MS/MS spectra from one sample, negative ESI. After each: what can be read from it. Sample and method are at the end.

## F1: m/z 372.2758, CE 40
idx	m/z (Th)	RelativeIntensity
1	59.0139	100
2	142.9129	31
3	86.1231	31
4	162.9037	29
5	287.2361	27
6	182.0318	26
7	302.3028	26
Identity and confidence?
Tentative composition C20H38NO5-. This scan alone may not settle the call. Some main peaks are unassigned, so the spectrum may be mixed. Retention time: 13.7 min.

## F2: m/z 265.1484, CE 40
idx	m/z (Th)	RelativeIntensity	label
1	96.9603	100	HO4S-
2	265.1485	100	C12H25O4S- (precursor)
3	79.9577	2
What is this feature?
[M-H]- of C12H26O4S; probably Dodecyl sulfate, CCCCCCCCCCCCOS(=O)(=O)O or a near isomer. Retention time: 13.7 min.
Candidates for C12H26O4S [M-H]-, with the chance of each: Dodecyl sulfate, CCCCCCCCCCCCOS(=O)(=O)O (79%) | other (21%)

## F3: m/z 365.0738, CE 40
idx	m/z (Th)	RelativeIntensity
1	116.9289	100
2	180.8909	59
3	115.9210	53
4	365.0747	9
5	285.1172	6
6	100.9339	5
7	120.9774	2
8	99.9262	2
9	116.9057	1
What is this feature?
Likely inorganic or metal-containing ion. Retention time: 13.7 min.

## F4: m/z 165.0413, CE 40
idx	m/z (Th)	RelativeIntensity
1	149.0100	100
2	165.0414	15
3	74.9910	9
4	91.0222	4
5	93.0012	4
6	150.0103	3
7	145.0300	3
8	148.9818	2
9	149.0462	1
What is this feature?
Candidate ion formulas, none certain: C6H13OS2- (score 0.11, explains 66%). Retention time: 13.7 min.

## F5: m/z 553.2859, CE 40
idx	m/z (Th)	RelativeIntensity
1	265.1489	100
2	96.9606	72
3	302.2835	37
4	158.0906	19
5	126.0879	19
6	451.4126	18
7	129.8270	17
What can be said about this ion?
Candidate ion formulas, none certain: C29H45O8S- (score 0.47, explains 59%). Retention time: 13.7 min.

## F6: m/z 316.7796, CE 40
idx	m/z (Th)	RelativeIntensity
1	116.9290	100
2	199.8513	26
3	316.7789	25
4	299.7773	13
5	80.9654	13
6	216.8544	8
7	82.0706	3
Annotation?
Likely inorganic or metal-containing ion. Retention time: 13.8 min.

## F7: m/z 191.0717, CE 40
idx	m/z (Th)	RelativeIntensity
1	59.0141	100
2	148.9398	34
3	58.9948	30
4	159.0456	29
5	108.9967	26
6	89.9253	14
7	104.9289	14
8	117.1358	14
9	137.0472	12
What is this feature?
Mass differences fit CH4O to 159.0456. Retention time: 13.8 min.

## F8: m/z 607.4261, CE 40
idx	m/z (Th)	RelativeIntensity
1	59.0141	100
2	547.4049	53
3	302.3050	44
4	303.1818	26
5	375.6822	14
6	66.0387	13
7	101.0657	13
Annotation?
Mass differences fit C2H4O2 to 547.4049. Retention time: 13.8 min.

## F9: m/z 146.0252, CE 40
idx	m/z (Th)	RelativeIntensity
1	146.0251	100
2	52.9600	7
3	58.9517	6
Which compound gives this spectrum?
Tentative composition C8H4NO2-. This scan alone may not settle the call. Retention time: 13.8 min.

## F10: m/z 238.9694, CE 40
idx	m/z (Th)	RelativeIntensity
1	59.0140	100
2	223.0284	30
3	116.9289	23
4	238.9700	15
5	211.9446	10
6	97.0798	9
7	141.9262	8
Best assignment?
Candidate ion formulas, none certain: C6H7O6S2- (score 0.20, explains 34%). Retention time: 13.8 min.

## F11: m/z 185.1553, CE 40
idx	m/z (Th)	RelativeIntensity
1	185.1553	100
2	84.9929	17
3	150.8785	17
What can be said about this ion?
Tentative composition C11H21O2-. This scan alone may not settle the call. Retention time: 13.8 min.

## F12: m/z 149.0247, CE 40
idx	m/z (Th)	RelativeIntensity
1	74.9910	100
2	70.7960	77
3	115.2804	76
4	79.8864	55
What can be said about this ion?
Ion formula C8H5O3-; adduct and structure open. This scan alone may not settle the call. Some main peaks are unassigned, so the spectrum may be mixed. Retention time: 13.8 min.

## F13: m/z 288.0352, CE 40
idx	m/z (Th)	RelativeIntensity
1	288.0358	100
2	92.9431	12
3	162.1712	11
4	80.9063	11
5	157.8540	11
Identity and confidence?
Likely inorganic or metal-containing ion. Retention time: 13.8 min.

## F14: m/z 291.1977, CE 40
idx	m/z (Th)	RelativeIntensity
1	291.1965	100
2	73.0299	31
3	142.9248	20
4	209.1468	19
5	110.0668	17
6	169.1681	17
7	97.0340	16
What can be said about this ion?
Tentative composition C18H27O3-. This scan alone may not settle the call. Retention time: 13.8 min.

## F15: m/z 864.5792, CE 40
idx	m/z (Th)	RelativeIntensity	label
1	302.2855	100	C21H36N-
2	255.2332	64	C16H31O2-
3	327.2343	42	C22H31O2-
4	790.5353	38
5	137.9577	33
6	88.9394	32
7	374.1051	31	C22H16NO5-
8	75.0143	31
9	111.9223	27
What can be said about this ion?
C48H83NO10P-; most likely C47H82NO8P as [M+HCOO]-. No structure assigned. Retention time: 13.8 min.

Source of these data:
Organism or sample type: Mus musculus
Mass spectrometer: Thermo Q Exactive HF hybrid Orbitrap
Study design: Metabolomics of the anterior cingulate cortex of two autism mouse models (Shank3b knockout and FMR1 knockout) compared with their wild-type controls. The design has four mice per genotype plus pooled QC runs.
Strain: FVB129 (wild-type control for FMR1)
Material: anterior cingulate cortex
Genotype: wild type
Run details: sample source: Anterior Cingulate Cortex
Title: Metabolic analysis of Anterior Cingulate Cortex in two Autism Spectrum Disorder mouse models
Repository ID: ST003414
